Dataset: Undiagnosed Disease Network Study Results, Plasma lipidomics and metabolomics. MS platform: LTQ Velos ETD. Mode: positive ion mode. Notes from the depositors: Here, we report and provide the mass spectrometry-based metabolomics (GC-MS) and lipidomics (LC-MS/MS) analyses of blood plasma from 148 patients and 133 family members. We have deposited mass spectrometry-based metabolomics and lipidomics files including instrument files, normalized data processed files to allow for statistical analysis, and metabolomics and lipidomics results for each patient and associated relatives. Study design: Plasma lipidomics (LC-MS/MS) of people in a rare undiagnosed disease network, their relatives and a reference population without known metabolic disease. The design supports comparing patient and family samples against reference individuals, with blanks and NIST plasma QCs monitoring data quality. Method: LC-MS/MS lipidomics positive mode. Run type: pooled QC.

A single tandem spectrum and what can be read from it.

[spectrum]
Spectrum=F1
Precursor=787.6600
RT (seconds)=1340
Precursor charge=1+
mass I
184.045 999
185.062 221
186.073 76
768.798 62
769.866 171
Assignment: Tentatively the lipid SM 40:2;O2 (C45H89N2O6P, [M+H]+). What was isolated is the M+2 isotope of that ion. (p = 0.57)
